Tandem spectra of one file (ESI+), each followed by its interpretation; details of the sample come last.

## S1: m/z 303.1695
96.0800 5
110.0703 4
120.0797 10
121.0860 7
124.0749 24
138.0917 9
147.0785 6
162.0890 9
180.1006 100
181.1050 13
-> Likely formula C17H22N2O3 ([M+H]+, ion C17H23N2O3+). A better scan would help confirm this. Estimated probability 0.71. It comes off at 4.4 min.
Assigned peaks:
  180.1006 C10H14NO2+
  138.0917 C8H12NO+
  124.0749 C7H10NO+
  121.0860 C5H13O3+
  120.0797 C8H10N+
  96.0800 C6H10N+

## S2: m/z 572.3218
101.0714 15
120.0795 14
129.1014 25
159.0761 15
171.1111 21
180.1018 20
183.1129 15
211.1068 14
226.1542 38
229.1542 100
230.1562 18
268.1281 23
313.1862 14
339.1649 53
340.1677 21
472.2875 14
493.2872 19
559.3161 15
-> Fragments with one fitting formula: 101.0714 C4H9N2O+. It comes off at 4.4 min.

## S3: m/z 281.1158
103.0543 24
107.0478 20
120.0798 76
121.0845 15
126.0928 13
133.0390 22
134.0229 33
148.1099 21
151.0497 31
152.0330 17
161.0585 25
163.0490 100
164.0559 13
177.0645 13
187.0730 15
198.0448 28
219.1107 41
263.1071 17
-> Formula candidates: C13H17N2O5+ (score 0.39, explains 96%). It comes off at 4.5 min.

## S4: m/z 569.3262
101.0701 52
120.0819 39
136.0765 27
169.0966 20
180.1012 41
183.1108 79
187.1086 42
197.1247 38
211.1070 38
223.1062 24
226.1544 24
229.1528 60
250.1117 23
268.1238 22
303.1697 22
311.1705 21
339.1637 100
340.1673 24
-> Likely formula C26H44N6O8 ([M+H]+, ion C26H45N6O8+). A better scan would help confirm this. Estimated probability 0.88. It comes off at 4.5 min.
Assigned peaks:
  268.1238 C7H18N5O6+
  250.1117 C14H12N5+
  229.1528 C11H21N2O3+
  226.1544 C11H20N3O2+
  211.1070 C10H15N2O3+
  197.1247 C5H17N4O4+
  187.1086 C8H15N2O3+
  180.1012 C10H14NO2+
  169.0966 C8H13N2O2+
  136.0765 C8H10NO+
  120.0819 C8H10N+
  101.0701 C4H9N2O+

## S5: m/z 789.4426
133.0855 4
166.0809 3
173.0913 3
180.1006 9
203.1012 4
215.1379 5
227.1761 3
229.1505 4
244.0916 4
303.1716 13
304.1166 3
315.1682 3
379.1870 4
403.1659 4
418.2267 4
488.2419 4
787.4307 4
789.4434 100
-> [M+Na]+ of C34H70O18; best candidate, uncertain: HO-PEG17-OH, OCCOCCOCCOCCOCCOCCOCCOCCOCCOCCOCCOCCOCCOCCOCCOCCOCCO. Another ion of the same compound would help confirm this. Estimated probability 0.69. It comes off at 4.5 min.
Assigned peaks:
  789.4434 C34H70NaO18+ (precursor)
  315.1682 C12H27O9+
  133.0855 C6H13O3+

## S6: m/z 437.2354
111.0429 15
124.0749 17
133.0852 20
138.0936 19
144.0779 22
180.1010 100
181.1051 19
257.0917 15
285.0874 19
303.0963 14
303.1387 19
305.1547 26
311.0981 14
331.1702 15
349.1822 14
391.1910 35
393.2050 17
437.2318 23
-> Neutral losses: C2H6O to 391.1910. It comes off at 4.6 min.

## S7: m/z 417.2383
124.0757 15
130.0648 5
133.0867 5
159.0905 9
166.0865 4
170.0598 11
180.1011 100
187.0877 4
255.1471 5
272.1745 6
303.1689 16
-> Formula candidates: C23H33N2O5+ (score 0.13, explains 100%). It comes off at 4.6 min.

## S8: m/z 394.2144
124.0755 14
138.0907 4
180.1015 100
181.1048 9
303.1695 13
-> Formula candidates: C20H32N3O3S+ (score 0.08, explains 97%). It comes off at 4.6 min.

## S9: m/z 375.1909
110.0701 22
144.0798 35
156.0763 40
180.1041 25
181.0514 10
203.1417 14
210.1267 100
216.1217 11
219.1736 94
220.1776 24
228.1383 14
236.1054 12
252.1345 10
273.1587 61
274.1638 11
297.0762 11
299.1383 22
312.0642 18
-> Best ion formula, uncertain: C20H27N2O5+. A better scan would help confirm this. Estimated probability 0.73. It comes off at 4.6 min.
Assigned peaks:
  299.1383 C17H19N2O3+ loss of C3H8O2
  273.1587 C16H21N2O2+
  228.1383 C15H18NO+
  219.1736 C15H23O+
  216.1217 C10H18NO4+
  210.1267 C15H16N+
  203.1417 C14H19O+
  181.0514 C9H9O4+
  180.1041 C10H14NO2+
  144.0798 C10H10N+

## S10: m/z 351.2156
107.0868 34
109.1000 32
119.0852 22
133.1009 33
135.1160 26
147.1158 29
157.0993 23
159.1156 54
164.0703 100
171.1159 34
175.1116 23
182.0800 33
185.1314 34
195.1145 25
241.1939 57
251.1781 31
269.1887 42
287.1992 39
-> Likely formula C20H30O5 ([M+H]+, ion C20H31O5+). Estimated probability 0.91. It comes off at 4.6 min.
Assigned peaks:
  287.1992 C19H27O2+ loss of CH2O2 + H2O
  269.1887 C19H25O+ loss of CH6O4
  251.1781 C19H23+
  241.1939 C18H25+
  185.1314 C14H17+
  175.1116 C12H15O+
  171.1159 C13H15+
  159.1156 C12H15+
  147.1158 C11H15+
  135.1160 C10H15+
  133.1009 C10H13+
  119.0852 C9H11+
  109.1000 C8H13+
  107.0868 C8H11+

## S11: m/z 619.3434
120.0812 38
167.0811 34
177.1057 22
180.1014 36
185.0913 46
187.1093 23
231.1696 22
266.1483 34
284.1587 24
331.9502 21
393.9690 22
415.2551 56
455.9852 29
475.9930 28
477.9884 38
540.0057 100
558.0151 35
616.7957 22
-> Best ion formula, uncertain: C30H47N6O8+. A better scan would help confirm this. Estimated probability 0.72. It comes off at 4.8 min.
Assigned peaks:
  231.1696 C11H23N2O3+
  187.1093 C8H15N2O3+
  185.0913 C8H13N2O3+
  180.1014 C10H14NO2+
  167.0811 C8H11N2O2+
  120.0812 C8H10N+

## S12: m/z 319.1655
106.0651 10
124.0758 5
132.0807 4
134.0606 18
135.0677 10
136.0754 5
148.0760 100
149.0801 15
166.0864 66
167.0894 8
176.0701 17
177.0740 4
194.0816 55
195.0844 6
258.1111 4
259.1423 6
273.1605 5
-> Likely formula C17H22N2O4 ([M+H]+, ion C17H23N2O4+). Estimated probability 0.88. It comes off at 4.8 min.
Assigned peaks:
  273.1605 C16H21N2O2+ loss of CH2O2
  259.1423 C15H19N2O2+ loss of C2H4O2
  258.1111 C15H16NO3+ loss of C2H7NO
  194.0816 C10H12NO3+
  176.0701 C10H10NO2+
  166.0864 C9H12NO2+
  148.0760 C9H10NO+
  136.0754 C8H10NO+
  134.0606 C8H8NO+
  132.0807 C9H10N+
  124.0758 C7H10NO+
  106.0651 C7H8N+

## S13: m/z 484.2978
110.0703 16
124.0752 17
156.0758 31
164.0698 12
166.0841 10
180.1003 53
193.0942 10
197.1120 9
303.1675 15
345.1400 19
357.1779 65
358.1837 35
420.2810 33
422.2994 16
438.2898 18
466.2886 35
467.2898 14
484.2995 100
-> Neutral losses: H2O to 466.2886, CH2O2 to 438.2898, CH2O2 + H2O to 420.2810. It comes off at 4.9 min.

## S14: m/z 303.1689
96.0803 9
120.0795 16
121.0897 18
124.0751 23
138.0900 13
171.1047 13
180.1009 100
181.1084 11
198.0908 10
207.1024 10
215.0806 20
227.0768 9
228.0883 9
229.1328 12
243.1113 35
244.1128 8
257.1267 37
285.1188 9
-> Likely formula C17H22N2O3 ([M+H]+, ion C17H23N2O3+). A better scan would help confirm this. Estimated probability 0.72. It comes off at 4.9 min.
Assigned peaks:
  257.1267 C15H17N2O2+ loss of C2H6O
  243.1113 C14H15N2O2+ loss of C3H8O
  229.1328 C14H17N2O+ loss of C3H6O2
  215.0806 C12H11N2O2+ loss of C5H12O
  207.1024 C12H15O3+ loss of C5H8N2
  198.0908 C13H12NO+
  180.1009 C10H14NO2+
  138.0900 C8H12NO+
  124.0751 C7H10NO+
  120.0795 C8H10N+
  96.0803 C6H10N+

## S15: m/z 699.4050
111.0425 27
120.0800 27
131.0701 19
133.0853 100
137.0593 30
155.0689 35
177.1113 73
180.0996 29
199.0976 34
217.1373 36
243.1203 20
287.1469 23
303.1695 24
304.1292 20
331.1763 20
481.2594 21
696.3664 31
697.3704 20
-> Formula candidates: C40H60O8P+ (score 0.15, explains 87%). It comes off at 5.0 min.

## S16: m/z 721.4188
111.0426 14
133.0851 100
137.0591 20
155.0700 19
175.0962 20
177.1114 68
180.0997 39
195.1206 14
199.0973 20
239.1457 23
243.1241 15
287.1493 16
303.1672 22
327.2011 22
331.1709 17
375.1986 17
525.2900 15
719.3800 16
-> Formula candidates: C39H61O12+ (score 0.25, explains 91%). It comes off at 5.1 min.

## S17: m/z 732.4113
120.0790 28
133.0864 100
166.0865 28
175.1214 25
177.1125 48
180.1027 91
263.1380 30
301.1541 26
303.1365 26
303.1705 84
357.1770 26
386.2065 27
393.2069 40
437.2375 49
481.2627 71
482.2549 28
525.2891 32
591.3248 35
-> Formula candidates: C43H58NO9+ (score 0.11, explains 100%). It comes off at 5.1 min.

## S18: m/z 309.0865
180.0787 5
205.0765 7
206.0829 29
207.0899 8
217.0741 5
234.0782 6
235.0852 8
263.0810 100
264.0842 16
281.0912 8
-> Likely Flazin, O=C(O)c1cc2c([nH]c3ccccc32)c(-c2ccc(CO)o2)n1 (C17H12N2O4, [M+H]+). Class: Harmala alkaloids. Estimated probability 0.81. It comes off at 5.2 min.
Assigned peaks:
  281.0912 C16H13N2O3+ loss of CO
  263.0810 C16H11N2O2+ loss of CH2O2
  235.0852 C15H11N2O+ loss of C2H2O3
  207.0899 C14H11N2+
  205.0765 C14H9N2+
  180.0787 C13H10N+
Possible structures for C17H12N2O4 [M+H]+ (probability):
  Flazin, O=C(O)c1cc2c([nH]c3ccccc32)c(-c2ccc(CO)o2)n1 81%
  something else 19%

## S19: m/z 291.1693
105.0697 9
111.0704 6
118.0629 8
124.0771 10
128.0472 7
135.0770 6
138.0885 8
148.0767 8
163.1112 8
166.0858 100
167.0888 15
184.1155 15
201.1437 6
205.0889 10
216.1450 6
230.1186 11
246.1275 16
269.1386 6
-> Best ion formula, uncertain: C16H23N2O3+. A better scan would help confirm this. Estimated probability 0.71. It comes off at 5.2 min.
Assigned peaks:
  230.1186 C14H16NO2+ loss of C2H7NO
  166.0858 C9H12NO2+
  163.1112 C11H15O+
  148.0767 C9H10NO+
  135.0770 C4H11N2O3+
  124.0771 C7H10NO+
  105.0697 C8H9+

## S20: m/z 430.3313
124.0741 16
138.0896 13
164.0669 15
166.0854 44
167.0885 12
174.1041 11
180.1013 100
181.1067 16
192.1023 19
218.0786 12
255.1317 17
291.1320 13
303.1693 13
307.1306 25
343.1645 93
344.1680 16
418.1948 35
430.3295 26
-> The ion is C27H44NO3+. A better scan would help confirm this. Some main peaks are unassigned, so the spectrum may be mixed. It comes off at 5.3 min.

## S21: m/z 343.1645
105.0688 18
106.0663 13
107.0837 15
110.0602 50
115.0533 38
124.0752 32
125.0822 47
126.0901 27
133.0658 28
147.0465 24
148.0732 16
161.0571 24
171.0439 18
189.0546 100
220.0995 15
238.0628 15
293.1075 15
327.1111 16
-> Best ion formula, uncertain: C19H23N2O4+. A better scan would help confirm this. Estimated probability 0.72. It comes off at 5.3 min.
Assigned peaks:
  189.0546 C11H9O3+
  171.0439 C11H7O2+
  161.0571 C5H9N2O4+
  133.0658 C9H9O+
  126.0901 C7H12NO+
  124.0752 C7H10NO+
  115.0533 C9H7+
  110.0602 C6H8NO+
  107.0837 C8H11+
  106.0663 C7H8N+
  105.0688 C8H9+

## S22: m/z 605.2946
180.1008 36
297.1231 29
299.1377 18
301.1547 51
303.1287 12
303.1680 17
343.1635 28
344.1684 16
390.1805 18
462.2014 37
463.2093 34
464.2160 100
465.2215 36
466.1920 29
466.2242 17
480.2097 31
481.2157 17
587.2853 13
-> Likely formula C33H40N4O7 ([M+H]+, ion C33H41N4O7+). Class: Tetrapyrroles and derivatives. Estimated probability 0.82. It comes off at 5.4 min.
Assigned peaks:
  587.2853 C33H39N4O6+ loss of H2O
  481.2157 C30H29N2O4+
  480.2097 C26H30N3O6+
  466.1920 C25H28N3O6+
  464.2160 C26H30N3O5+
  463.2093 C28H31O6+
  390.1805 C23H24N3O3+
  303.1287 C11H19N4O6+
  301.1547 C17H21N2O3+
  297.1231 C17H17N2O3+
  180.1008 C10H14NO2+

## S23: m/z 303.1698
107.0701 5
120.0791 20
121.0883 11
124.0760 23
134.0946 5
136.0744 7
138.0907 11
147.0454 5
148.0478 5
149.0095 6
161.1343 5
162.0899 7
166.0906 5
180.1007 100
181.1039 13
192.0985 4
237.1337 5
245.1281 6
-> Likely formula C17H22N2O3 ([M+H]+, ion C17H23N2O3+). A better scan would help confirm this. Estimated probability 0.73. It comes off at 5.5 min.
Assigned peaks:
  245.1281 C14H17N2O2+ loss of C3H6O
  180.1007 C10H14NO2+
  162.0899 C10H12NO+
  161.1343 C12H17+
  147.0454 C9H7O2+
  138.0907 C8H12NO+
  136.0744 C8H10NO+
  124.0760 C7H10NO+
  120.0791 C8H10N+
  107.0701 C4H11O3+

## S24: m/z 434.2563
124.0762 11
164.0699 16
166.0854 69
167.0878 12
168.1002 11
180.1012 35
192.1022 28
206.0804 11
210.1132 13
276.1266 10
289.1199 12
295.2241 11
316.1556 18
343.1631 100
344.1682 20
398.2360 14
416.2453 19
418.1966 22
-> Neutral losses: H2O to 416.2453, 2 H2O to 398.2360. It comes off at 5.5 min.

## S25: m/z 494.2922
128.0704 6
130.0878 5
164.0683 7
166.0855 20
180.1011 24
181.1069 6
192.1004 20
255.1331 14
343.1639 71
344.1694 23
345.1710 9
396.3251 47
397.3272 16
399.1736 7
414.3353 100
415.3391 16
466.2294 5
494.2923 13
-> Likely formula C27H43NO5S ([M+H]+, ion C27H44NO5S+). A better scan would help confirm this. Estimated probability 0.76. It comes off at 5.6 min.
Assigned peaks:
  494.2923 C27H44NO5S+ (precursor)
  414.3353 C27H44NO2+ loss of SO3
  396.3251 C27H42NO+ loss of H2O4S
  192.1004 C11H14NO2+
  180.1011 C10H14NO2+
  166.0855 C9H12NO2+
  130.0878 C6H12NO2+
  128.0704 C6H10NO2+

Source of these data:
Listed for the study as a whole: Homo sapiens, Rattus norvegicus
MS platform: maXis
Preparation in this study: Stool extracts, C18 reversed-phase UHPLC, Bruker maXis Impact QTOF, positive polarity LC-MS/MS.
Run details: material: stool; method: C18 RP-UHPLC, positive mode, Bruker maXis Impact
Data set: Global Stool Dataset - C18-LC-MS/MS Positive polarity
